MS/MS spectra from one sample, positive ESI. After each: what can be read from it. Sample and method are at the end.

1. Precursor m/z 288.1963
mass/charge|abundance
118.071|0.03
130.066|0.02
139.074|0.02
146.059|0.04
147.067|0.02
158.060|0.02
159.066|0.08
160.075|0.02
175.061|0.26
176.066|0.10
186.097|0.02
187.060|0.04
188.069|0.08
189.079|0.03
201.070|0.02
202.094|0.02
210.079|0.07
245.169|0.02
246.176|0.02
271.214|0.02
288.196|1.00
Best ion formula, uncertain: C18H26NO2+. This scan alone may not settle the call. Retention time: 11.3 min.

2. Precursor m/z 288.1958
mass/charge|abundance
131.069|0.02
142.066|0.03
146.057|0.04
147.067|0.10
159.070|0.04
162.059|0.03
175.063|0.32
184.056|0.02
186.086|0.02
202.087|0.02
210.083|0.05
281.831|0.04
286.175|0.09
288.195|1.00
Ion formula C18H26NO2+; adduct and structure open. This scan alone may not settle the call. (p = 0.95). Retention time: 11.1 min.
Assigned peaks: 288.195 = precursor; 175.063 = C10H9NO2+•; 147.067 = C9H9NO+•

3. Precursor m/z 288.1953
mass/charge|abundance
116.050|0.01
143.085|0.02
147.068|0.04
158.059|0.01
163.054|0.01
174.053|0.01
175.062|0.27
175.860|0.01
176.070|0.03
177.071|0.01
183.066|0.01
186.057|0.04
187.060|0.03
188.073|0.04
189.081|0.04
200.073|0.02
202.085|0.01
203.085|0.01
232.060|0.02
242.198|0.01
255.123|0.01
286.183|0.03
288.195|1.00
Ion formula C18H26NO2+; adduct and structure open. Class: Quinolines and derivatives. This scan alone may not settle the call. (p = 0.98). Retention time: 10.8 min.
Assigned peaks: 288.195 = precursor; 202.085 = C12H12NO2+ (loss of C6H14); 176.070 = C10H10NO2+; 175.062 = C10H9NO2+•; 158.059 = C10H8NO+; 147.068 = C9H9NO+•; 143.085 = C11H11+

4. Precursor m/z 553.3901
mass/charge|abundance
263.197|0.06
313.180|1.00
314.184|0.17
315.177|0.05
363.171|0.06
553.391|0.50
Likely formula C30H58O5S ([M+Na]+, ion C30H58NaO5S+). (p = 0.71). Retention time: 10.8 min.
Candidates for C30H58O5S [M+Na]+, with the chance of each: 37% Didodecyl 3,3'-sulphinylbispropionate, CCCCCCCCCCCCOC(=O)CC[S+]([O-])CCC(=O)OCCCCCCCCCCCC; 63% something else
Assigned peaks: 553.391 = precursor; 313.180 = C15H30NaO3S+; 263.197 = C15H28NaO2+

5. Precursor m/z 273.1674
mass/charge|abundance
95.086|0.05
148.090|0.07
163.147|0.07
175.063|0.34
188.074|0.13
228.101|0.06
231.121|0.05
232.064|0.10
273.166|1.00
Losses from the precursor: C3H6 to 231.121. Low-mass fragments fit 95.086 C7H11+. Retention time: 11.2 min.

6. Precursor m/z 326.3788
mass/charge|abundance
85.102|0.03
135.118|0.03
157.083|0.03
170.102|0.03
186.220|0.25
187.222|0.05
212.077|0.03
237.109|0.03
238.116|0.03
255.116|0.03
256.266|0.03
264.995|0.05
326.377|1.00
Ion formula C22H48N+; adduct and structure open. This scan alone may not settle the call. Retention time: 11.1 min.

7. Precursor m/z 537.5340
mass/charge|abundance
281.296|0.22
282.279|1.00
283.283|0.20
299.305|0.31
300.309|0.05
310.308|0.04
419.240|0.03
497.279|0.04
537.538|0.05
Likely formula C34H68N2O2 ([M+H]+, ion C34H69N2O2+). This scan alone may not settle the call. (p = 0.77). Retention time: 10.6 min.
Candidates for C34H68N2O2 [M+H]+, with the chance of each: 28% N-[2-(hexadecanoylamino)ethyl]hexadecanamide, CCCCCCCCCCCCCCCC(=O)NCCNC(=O)CCCCCCCCCCCCCCC; 6% 2-hexyl-N-[2-(2-hexyldecanoylamino)ethyl]decanamide, CCCCCCCCC(CCCCCC)C(=O)NCCNC(=O)C(CCCCCC)CCCCCCCC; 66% something else
Assigned peaks: 537.538 = precursor; 299.305 = C18H39N2O+; 282.279 = C18H36NO+; 281.296 = C18H37N2+

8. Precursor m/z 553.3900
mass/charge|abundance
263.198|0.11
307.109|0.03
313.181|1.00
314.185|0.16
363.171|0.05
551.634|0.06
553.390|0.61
Best ion formula, uncertain: C30H58NaO5S+. (p = 0.71). Retention time: 10.7 min.
Candidates for C30H58O5S [M+Na]+, with the chance of each: 37% Didodecyl 3,3'-sulphinylbispropionate, CCCCCCCCCCCCOC(=O)CC[S+]([O-])CCC(=O)OCCCCCCCCCCCC; 63% something else
Assigned peaks: 553.390 = precursor; 263.198 = C15H28NaO2+

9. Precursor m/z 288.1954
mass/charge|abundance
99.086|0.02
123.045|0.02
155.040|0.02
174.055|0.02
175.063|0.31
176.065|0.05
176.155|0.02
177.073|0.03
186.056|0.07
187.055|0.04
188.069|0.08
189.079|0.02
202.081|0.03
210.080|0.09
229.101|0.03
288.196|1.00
Ion formula C18H26NO2+; adduct and structure open. This scan alone may not settle the call. Retention time: 10.8 min.

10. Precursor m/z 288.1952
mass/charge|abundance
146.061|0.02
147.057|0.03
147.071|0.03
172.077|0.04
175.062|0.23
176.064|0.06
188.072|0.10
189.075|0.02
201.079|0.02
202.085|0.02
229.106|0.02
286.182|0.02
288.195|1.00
Ion formula C18H26NO2+; adduct and structure open. This scan alone may not settle the call. Retention time: 10.7 min.

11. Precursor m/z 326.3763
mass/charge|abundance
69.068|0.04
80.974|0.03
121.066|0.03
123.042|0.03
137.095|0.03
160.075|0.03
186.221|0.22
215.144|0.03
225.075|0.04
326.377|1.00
[M]+ of C22H48N; a weak lead is Didecyl-dimethylammonium, CCCCCCCCCC[N+](C)(C)CCCCCCCCCC or something close to it. Retention time: 11.1 min.

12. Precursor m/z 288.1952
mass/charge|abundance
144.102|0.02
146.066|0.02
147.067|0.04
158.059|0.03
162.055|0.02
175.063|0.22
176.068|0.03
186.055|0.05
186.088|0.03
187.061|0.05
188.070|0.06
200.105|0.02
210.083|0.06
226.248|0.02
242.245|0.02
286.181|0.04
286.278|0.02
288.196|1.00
Best ion formula, uncertain: C18H26NO2+. This scan alone may not settle the call. Retention time: 11.4 min.

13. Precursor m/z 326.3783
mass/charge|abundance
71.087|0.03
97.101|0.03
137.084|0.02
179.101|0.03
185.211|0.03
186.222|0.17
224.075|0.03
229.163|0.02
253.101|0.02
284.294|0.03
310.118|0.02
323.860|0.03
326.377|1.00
[M]+ of C22H48N; a weak lead is Didecyl-dimethylammonium, CCCCCCCCCC[N+](C)(C)CCCCCCCCCC or something close to it. Retention time: 10.8 min.

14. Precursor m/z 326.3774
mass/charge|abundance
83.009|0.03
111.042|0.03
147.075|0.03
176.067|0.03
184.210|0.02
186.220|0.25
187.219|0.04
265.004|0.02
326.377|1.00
[M]+ of C22H48N; a weak lead is Didecyl-dimethylammonium, CCCCCCCCCC[N+](C)(C)CCCCCCCCCC or something close to it. Class: Organonitrogen compounds. This scan alone may not settle the call. (p = 0.58). Retention time: 11.1 min.
Candidates for C22H48N [M]+, with the chance of each: 58% Didecyl-dimethylammonium, CCCCCCCCCC[N+](C)(C)CCCCCCCCCC; 42% something else
Assigned peaks: 326.377 = precursor; 186.220 = C12H28N+

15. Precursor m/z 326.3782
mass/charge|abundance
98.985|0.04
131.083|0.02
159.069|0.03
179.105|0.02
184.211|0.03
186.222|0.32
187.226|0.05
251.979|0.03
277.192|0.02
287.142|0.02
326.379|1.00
Ion formula C22H48N+; adduct and structure open. This scan alone may not settle the call. Retention time: 10.8 min.

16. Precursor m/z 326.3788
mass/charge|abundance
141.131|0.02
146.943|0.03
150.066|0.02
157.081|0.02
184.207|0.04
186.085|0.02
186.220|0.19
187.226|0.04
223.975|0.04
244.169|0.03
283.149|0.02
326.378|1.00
Ion formula C22H48N+; adduct and structure open. This scan alone may not settle the call. Retention time: 11.4 min.

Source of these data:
Source: Pseudomonas aeruginosa
MS platform: impact
Preparation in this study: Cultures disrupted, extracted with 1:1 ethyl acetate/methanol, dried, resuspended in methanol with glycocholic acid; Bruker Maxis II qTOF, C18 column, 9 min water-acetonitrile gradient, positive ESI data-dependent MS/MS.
This injection: setting: static 24-well plate, 37 C; medium: LB; time: 72 h; strain: PAO1
Dataset: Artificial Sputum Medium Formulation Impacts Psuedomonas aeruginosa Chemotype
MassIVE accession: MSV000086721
